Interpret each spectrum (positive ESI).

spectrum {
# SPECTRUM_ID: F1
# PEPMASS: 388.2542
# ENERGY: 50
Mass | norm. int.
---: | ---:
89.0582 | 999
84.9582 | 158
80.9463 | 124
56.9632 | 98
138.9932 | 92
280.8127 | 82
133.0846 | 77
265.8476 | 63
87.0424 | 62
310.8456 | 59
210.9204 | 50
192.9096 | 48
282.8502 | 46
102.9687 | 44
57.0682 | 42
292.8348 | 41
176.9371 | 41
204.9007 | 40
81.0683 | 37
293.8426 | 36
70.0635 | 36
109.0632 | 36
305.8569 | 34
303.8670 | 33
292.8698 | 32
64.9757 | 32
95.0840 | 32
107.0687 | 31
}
Ion formula probably C16H38NO9+. Much of the strong signal is not assigned to this ion.

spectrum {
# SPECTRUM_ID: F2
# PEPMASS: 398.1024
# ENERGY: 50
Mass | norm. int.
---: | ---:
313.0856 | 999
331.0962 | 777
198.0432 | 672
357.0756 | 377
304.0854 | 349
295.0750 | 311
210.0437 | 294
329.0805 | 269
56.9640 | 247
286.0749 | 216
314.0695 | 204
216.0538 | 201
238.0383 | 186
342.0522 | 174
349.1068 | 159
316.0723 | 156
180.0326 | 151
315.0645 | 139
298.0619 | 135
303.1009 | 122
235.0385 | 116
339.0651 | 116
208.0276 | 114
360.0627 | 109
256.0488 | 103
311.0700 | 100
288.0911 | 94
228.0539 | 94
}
Likely metal adduct ion.

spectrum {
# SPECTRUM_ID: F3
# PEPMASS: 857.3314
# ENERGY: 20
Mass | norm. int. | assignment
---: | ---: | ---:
488.1624 | 999 | 
359.1198 | 942 | C13H19N4O8+
692.2522 | 698 | C29H38N7O13+
230.0773 | 673 | C8H12N3O5+
545.1840 | 598 | C20H29N6O12+
499.2187 | 502 | 
675.2259 | 502 | C29H35N6O13+
263.1392 | 422 | C14H19N2O3+
528.1569 | 316 | C20H26N5O12+
259.0926 | 314 | C10H15N2O6+
316.1133 | 301 | C12H18N3O7+
471.1354 | 300 | 
313.1548 | 289 | C18H21N2O3+
334.1398 | 248 | C16H20N3O5+
342.0931 | 224 | C13H16N3O8+
120.0809 | 223 | C8H10N+
166.0865 | 212 | C9H12NO2+
664.2572 | 206 | C28H38N7O12+
370.1760 | 193 | C20H24N3O4+
657.2156 | 189 | C29H33N6O12+
510.1465 | 188 | 
674.2413 | 183 | C29H36N7O12+
70.0654 | 169 | C4H8N+
453.1253 | 159 | 
205.0974 | 155 | C11H13N2O2+
244.0930 | 154 | C9H14N3O5+
647.2308 | 142 | C28H35N6O12+
445.1716 | 135 | 
}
Likely formula C38H48N8O15 ([M+H]+, ion C38H49N8O15+). A better scan would help confirm this.
Chance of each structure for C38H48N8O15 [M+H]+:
NC(=O)CC(NC(=O)C(N)CC(=O)O)C(=O)NC(CCC(=O)O)C(=O)NC(CCC(=O)O)C(=O)NCC(=O)NC(Cc1ccccc1)C(=O)NC(Cc1ccccc1)C(=O)O (in silico), p=0.13
none of these, p=0.87

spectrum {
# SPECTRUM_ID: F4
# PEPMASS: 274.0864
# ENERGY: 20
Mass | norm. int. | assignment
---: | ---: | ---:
256.0756 | 999 | C18H10NO+ (H2O lost)
194.0965 | 89 | 
265.0810 | 75 | 
251.0867 | 55 | 
237.1023 | 43 | 
196.1121 | 41 | 
244.0796 | 41 | 
257.0790 | 36 | 
232.9769 | 31 | 
232.9281 | 26 | 
214.9176 | 25 | 
274.0870 | 25 | precursor
206.9976 | 22 | 
210.9505 | 15 | 
235.0744 | 13 | 
233.0766 | 12 | 
}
Ion formula probably C18H12NO2+.

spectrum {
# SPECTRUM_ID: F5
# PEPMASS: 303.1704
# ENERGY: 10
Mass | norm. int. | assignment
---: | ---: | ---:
303.1703 | 999 | precursor
257.1649 | 18 | C16H21N2O+ (CH2O2 lost)
285.2213 | 6 | 
256.0970 | 6 | 
}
Ion formula probably C17H23N2O3+.

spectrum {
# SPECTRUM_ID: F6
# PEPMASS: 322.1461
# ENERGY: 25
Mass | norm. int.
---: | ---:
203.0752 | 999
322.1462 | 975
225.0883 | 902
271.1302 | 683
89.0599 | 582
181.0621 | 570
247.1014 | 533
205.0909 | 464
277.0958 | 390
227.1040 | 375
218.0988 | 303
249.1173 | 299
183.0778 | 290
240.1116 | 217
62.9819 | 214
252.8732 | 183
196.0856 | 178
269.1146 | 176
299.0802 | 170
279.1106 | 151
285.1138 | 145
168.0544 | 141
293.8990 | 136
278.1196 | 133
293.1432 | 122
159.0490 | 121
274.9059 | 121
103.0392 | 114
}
Reads as calcium adduct ion (CaC17H25NONa+).

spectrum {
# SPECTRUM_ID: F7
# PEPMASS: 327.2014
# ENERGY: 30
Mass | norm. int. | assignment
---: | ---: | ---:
89.0591 | 999 | C4H9O2+
133.0854 | 284 | C6H13O3+
72.0801 | 122 | 
134.0595 | 116 | 
245.0694 | 75 | 
283.2630 | 59 | 
155.0336 | 58 | C7H7O4+
263.0803 | 51 | 
280.9052 | 49 | 
226.9150 | 43 | 
87.0433 | 32 | 
203.9024 | 31 | 
107.0696 | 31 | 
286.9203 | 30 | 
98.9835 | 30 | 
262.9281 | 29 | 
90.0906 | 27 | 
177.1116 | 27 | 
244.9260 | 26 | 
298.9361 | 25 | 
80.9471 | 25 | 
298.9156 | 25 | 
84.9590 | 24 | 
221.9136 | 23 | 
90.0624 | 23 | 
240.9096 | 22 | 
286.9636 | 21 | 
263.0412 | 18 | 
}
Tentatively heptaethylene glycol, OCCOCCOCCOCCOCCOCCOCCO (C14H30O8, [M+H]+).
Chance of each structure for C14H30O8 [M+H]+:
heptaethylene glycol, OCCOCCOCCOCCOCCOCCOCCO, p=0.62
none of these, p=0.38

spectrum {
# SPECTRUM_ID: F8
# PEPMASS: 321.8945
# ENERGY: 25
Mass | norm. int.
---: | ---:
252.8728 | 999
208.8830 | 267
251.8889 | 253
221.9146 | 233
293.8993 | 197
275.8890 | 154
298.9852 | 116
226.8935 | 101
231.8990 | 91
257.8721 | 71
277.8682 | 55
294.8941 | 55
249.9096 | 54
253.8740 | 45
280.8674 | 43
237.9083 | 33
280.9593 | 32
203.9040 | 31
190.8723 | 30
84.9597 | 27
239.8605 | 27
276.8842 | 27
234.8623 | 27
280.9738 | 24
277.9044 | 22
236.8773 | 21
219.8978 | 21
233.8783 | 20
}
Likely inorganic or metal-containing ion.

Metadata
Source given for the study: Homo sapiens
Data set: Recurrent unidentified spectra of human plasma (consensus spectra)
